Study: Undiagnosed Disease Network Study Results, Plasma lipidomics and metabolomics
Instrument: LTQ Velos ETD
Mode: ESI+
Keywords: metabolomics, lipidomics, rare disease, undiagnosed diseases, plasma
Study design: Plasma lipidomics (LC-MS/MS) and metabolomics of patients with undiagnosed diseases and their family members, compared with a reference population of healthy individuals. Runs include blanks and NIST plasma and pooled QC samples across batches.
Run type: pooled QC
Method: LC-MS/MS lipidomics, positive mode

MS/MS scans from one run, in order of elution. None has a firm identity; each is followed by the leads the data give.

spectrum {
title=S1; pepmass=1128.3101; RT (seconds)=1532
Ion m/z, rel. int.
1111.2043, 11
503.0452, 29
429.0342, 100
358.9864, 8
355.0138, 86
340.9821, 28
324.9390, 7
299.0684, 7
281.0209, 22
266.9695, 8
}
Likely siloxane background ion. This scan alone may not settle the call.

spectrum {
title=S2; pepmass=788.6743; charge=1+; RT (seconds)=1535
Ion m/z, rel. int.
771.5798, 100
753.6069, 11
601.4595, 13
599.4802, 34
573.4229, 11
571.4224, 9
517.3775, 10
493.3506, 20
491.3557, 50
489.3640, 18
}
Tentative composition C49H90NO6+. Some main peaks are unassigned, so the spectrum may be mixed.

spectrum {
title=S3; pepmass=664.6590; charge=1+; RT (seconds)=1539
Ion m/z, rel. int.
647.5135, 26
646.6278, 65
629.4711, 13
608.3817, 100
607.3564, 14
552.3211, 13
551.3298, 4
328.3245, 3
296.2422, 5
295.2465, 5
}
Tentative composition C43H86NO3+. This scan alone may not settle the call. Some main peaks are unassigned, so the spectrum may be mixed.

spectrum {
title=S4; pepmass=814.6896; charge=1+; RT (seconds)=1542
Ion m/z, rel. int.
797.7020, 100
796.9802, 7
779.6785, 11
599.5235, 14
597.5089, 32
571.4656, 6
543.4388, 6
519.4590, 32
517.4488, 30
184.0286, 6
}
Tentative composition C51H92NO6+.

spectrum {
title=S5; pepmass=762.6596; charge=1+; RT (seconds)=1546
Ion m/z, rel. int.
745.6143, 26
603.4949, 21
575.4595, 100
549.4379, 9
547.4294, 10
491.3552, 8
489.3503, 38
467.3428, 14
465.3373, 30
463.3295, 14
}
Tentative composition C47H88NO6+.

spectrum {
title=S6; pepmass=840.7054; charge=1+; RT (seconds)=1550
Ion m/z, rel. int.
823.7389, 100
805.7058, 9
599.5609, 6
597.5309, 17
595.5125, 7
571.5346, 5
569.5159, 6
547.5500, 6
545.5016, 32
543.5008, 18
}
Tentative composition C53H94NO6+. Some main peaks are unassigned, so the spectrum may be mixed.

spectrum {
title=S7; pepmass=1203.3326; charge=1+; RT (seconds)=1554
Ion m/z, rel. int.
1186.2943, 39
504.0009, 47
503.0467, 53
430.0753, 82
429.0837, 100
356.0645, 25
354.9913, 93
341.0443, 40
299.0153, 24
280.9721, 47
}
Likely siloxane background ion. This scan alone may not settle the call.

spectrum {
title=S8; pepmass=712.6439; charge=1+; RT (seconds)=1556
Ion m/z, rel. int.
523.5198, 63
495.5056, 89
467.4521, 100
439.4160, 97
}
Tentative composition C43H86NO6+.

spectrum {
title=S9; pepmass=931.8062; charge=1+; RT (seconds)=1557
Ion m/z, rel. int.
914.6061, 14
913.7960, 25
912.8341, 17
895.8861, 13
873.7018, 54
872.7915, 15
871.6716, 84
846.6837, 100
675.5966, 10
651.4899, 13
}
Tentative composition C57H107N2O7+. Another ion of the same compound would help confirm this.

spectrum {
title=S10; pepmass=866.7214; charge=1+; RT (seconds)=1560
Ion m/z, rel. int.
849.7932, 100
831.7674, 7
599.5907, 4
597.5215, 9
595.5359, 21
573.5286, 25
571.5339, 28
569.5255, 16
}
Tentative composition C55H96NO6+. Some main peaks are unassigned, so the spectrum may be mixed.

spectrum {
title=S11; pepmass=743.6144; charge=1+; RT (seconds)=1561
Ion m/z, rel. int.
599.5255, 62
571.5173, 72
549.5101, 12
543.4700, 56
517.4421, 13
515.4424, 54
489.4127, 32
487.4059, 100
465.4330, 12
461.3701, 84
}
Tentative composition C45H84NaO6+. This scan alone may not settle the call.

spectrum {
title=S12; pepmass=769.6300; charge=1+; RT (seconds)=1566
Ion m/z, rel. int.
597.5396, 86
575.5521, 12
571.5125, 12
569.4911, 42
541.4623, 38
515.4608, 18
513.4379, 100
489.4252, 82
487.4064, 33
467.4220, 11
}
Composition C47H86NaO6+; not identified further. This scan alone may not settle the call.

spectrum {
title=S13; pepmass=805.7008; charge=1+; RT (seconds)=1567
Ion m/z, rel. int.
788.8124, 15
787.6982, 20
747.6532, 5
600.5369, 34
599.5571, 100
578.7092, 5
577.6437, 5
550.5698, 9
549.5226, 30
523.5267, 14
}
Tentative composition C49H93N2O6+. Another ion of the same compound would help confirm this.

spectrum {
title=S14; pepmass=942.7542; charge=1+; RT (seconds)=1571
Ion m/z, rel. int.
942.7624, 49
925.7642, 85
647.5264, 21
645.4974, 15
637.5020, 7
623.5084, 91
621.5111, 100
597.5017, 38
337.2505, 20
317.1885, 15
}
Tentative composition C61H100NO6+.

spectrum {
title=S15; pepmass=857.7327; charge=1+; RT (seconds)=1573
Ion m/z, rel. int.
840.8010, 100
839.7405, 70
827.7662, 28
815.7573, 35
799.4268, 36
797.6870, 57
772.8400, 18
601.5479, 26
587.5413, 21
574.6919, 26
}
Tentative composition C53H97N2O6+. Another ion of the same compound would help confirm this.

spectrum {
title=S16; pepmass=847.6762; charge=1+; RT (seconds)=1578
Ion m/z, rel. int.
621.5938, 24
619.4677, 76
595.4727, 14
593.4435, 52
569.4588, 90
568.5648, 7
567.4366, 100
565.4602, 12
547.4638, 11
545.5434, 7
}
Tentative composition C53H92NaO6+.
Peaks: m/z 621.5938 C42H78NaO+; m/z 619.4677 C39H64NaO4+; m/z 595.4727 C39H63O4+; m/z 567.4366 C35H60NaO4+

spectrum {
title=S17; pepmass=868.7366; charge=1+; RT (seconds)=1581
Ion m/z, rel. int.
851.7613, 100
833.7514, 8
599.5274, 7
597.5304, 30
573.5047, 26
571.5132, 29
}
Composition C55H98NO6+; not identified further. This scan alone may not settle the call. Some main peaks are unassigned, so the spectrum may be mixed.

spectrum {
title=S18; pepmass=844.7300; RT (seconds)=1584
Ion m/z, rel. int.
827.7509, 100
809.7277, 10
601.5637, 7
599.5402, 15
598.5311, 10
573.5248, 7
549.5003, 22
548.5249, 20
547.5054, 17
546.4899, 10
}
Tentative composition C53H96NO6+. What was isolated is the M+2 isotope of that ion.

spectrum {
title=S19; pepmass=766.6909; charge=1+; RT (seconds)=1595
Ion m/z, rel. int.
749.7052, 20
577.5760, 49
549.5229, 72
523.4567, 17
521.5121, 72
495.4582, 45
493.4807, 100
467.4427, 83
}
Tentative composition C47H92NO6+.

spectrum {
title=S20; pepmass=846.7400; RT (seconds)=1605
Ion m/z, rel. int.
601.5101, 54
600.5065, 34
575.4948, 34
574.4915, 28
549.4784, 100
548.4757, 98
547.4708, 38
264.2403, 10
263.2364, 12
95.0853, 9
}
Fragments with one fitting formula: 95.0853 C7H11+.

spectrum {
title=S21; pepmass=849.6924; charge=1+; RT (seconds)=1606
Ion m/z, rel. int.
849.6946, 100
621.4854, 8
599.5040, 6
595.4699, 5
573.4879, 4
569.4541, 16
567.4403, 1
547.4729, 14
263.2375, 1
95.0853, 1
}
Tentative composition C53H94NaO6+.
Peaks: m/z 849.6946 C53H94NaO6+ (precursor); m/z 621.4854 C39H66NaO4+; m/z 599.5040 C39H67O4+; m/z 573.4879 C37H65O4+; m/z 547.4729 C35H63O4+; m/z 263.2375 C18H31O+; m/z 95.0853 C7H11+

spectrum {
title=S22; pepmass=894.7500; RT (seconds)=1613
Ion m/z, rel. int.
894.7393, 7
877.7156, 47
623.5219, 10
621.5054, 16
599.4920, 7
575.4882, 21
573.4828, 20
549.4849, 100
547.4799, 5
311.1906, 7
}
Composition C57H100NO6+; not identified further.

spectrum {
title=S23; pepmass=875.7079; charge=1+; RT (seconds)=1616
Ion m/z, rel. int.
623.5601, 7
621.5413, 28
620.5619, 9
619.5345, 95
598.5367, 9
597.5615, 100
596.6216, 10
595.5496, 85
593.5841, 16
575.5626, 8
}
Tentative composition C55H96NaO6+. This scan alone may not settle the call.

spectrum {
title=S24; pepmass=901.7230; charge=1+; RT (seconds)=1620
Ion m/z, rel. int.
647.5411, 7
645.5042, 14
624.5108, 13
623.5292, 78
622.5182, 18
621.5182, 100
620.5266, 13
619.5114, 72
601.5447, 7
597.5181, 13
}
Composition C57H98NaO6+; not identified further. This scan alone may not settle the call.

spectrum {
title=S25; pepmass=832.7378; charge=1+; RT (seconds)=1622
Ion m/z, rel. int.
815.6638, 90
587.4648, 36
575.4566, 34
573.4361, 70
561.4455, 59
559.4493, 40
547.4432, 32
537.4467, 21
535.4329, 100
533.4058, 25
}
Tentative composition C52H98NO6+. Some main peaks are unassigned, so the spectrum may be mixed.

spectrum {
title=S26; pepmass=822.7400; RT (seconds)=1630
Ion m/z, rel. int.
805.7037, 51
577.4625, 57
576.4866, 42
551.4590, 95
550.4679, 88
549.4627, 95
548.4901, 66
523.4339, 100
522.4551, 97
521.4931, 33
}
Tentative composition C51H98NO6+. What was isolated is the M+2 isotope of that ion.

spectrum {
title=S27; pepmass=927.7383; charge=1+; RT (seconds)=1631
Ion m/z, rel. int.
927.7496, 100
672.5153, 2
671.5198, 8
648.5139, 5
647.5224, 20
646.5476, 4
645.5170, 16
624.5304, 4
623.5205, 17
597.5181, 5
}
Ion C59H100NaO6+, likely [M+Na]+ of C59H100O6; structure open. Likely class: Glycerolipids. This scan alone may not settle the call.
Peaks: m/z 927.7496 C59H100NaO6+ (precursor); m/z 671.5198 C40H72NaO6+; m/z 623.5205 C36H72NaO6+

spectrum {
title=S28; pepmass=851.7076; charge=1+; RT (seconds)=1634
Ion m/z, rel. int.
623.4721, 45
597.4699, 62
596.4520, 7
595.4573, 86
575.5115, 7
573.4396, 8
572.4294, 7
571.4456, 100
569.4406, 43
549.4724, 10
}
Composition C53H96NaO6+; not identified further. This scan alone may not settle the call.

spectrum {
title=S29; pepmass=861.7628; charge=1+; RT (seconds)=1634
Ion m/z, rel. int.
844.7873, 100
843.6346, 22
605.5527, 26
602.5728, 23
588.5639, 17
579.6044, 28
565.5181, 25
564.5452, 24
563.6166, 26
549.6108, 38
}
Tentative composition C53H101N2O6+. Another ion of the same compound would help confirm this.

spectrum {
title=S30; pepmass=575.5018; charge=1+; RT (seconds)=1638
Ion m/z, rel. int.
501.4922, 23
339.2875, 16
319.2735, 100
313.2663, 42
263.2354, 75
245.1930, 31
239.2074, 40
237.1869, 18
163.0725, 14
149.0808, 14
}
Tentative composition C37H67O4+.
